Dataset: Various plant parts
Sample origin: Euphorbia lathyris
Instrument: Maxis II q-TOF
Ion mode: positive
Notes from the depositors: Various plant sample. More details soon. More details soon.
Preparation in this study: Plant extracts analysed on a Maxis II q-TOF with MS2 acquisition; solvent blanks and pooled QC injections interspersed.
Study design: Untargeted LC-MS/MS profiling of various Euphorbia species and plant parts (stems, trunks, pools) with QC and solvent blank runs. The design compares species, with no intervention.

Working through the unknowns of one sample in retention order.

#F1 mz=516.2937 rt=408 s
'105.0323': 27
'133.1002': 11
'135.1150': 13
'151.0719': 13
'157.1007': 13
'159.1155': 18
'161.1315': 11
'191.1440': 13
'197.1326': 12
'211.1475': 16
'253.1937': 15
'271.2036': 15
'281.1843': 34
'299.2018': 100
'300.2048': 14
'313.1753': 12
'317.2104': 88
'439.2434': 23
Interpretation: Ion C29H42NO7+, likely [M+NH4]+ of C29H38O7; structure open.
Ranked candidates for C29H38O7 [M+NH4]+: CC(=O)OC12CC(C)C(OC(=O)c3ccccc3)C1C=C(C)C(O)CC(=O)C(C)(C)C=CC(C)C2O (0.10); not listed (0.90)

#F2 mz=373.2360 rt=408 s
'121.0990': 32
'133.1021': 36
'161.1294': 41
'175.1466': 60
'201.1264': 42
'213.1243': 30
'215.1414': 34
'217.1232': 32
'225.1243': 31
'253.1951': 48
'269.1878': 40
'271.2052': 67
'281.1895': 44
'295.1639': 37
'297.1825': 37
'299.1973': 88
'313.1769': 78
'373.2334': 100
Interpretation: Tentative composition C23H33O4+.

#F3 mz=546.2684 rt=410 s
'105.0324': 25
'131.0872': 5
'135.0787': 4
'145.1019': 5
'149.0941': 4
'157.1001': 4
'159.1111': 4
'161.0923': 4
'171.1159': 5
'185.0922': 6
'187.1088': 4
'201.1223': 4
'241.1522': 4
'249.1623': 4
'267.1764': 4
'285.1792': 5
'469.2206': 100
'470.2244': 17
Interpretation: Tentative composition C29H40NO9+.

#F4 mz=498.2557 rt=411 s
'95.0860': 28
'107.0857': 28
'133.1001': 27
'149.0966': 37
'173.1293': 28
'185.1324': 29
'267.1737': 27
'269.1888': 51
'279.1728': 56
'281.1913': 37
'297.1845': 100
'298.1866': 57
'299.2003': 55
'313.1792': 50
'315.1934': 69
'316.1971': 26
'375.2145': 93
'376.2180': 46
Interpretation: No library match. Formula: undetermined. By mass alone: 107.0857 C8H11+, 95.0860 C7H11+.

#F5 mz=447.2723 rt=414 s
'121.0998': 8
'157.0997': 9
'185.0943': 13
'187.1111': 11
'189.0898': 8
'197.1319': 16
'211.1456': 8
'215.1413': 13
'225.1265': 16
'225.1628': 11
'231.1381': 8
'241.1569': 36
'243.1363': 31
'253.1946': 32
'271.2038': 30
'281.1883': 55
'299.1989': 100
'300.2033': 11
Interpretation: Ion C26H39O6+, likely [M+H]+ of C26H38O6; structure open. Likely class: Prenol lipids.

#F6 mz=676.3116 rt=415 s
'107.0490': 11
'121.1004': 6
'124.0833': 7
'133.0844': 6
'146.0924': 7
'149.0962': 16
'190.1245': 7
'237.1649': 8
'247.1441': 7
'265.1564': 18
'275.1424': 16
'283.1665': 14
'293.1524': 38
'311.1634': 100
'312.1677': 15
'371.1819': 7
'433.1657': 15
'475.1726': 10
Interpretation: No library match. Formula: undetermined. By mass alone: 149.0962 C10H13O+, 107.0490 C7H7O+.

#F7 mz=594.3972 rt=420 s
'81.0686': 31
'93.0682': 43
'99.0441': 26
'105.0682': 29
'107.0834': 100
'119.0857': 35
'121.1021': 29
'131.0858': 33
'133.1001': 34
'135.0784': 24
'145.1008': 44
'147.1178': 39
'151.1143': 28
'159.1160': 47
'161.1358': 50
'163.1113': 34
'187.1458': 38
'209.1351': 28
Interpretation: Tentative composition C33H56NO8+. Much of the strong signal is not assigned to this ion.

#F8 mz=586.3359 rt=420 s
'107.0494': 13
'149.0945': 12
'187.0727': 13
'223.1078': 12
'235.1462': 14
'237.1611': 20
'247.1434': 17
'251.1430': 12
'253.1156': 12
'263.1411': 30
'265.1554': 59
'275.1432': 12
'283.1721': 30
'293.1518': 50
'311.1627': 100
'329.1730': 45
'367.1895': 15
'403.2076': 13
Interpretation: Tentative composition C33H48NO8+.

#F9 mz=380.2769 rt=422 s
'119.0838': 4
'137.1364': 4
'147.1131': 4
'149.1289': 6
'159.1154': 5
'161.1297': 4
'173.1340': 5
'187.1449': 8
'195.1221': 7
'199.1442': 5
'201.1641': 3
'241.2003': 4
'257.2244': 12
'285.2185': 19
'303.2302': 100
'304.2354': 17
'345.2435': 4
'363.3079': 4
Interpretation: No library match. Ranked ion formulas (unconfirmed): C22H38NO4+ (36% of fragment height).

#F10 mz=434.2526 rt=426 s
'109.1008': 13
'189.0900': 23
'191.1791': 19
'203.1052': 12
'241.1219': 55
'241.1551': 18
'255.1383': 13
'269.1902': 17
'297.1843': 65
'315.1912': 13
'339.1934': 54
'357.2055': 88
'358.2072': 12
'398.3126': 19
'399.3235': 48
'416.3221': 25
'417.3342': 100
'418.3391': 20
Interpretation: Ion C24H36NO6+, likely [M+NH4]+ of C24H32O6; structure open.

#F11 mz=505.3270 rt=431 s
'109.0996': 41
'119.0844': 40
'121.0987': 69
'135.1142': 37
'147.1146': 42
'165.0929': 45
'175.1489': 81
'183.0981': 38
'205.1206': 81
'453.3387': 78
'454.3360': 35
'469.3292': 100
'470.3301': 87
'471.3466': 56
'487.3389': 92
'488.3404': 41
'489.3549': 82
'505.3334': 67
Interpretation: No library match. Formula: undetermined. By mass alone: 119.0844 C9H11+.

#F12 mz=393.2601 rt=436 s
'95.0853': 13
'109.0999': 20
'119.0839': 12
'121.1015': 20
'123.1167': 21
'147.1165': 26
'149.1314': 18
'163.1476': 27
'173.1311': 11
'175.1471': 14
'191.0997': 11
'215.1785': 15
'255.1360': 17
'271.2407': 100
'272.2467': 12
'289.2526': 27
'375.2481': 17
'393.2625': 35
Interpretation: Ion C23H37O5+, likely [M+H]+ of C23H36O5; structure open.

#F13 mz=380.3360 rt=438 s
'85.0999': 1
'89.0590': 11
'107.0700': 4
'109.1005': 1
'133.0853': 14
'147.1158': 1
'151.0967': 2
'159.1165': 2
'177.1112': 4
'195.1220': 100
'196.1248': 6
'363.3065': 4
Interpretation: Tentatively 3,6,9,12-Tetraoxatetracosan-1-ol, CCCCCCCCCCCCOCCOCCOCCOCCO or a related isomer (C20H42O5, [M+NH4]+).
Ranked candidates for C20H42O5 [M+NH4]+: 3,6,9,12-Tetraoxatetracosan-1-ol, CCCCCCCCCCCCOCCOCCOCCOCCO (0.68); 2-[2-[2-(2-dodecan-2-yloxyethoxy)ethoxy]ethoxy]ethanol, CCCCCCCCCCC(C)OCCOCCOCCOCCO (0.09); 2-[2-[2-(2-dodecan-3-yloxyethoxy)ethoxy]ethoxy]ethanol, CCCCCCCCCC(CC)OCCOCCOCCOCCO (0.06); not listed (0.17)

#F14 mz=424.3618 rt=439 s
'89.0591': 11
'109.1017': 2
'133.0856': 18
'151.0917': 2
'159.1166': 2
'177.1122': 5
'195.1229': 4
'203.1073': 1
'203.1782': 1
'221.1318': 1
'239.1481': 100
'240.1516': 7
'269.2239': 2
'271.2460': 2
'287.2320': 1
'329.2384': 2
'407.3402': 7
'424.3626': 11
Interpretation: Tentatively Laureth-5, CCCCCCCCCCCCOCCOCCOCCOCCOCCO or a related isomer (C22H46O6, [M+NH4]+).
Ranked candidates for C22H46O6 [M+NH4]+: Laureth-5, CCCCCCCCCCCCOCCOCCOCCOCCOCCO (0.51); CCCCCCCCCCC(C)OCCOCCOCCOCCOCCO (0.04); not listed (0.45)

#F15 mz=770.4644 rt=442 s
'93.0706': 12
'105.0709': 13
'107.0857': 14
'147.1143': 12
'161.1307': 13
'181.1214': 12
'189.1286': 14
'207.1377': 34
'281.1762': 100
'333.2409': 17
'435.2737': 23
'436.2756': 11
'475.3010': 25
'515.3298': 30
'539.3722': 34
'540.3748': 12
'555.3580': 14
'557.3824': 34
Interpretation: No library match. Formula: undetermined. By mass alone: 107.0857 C8H11+.
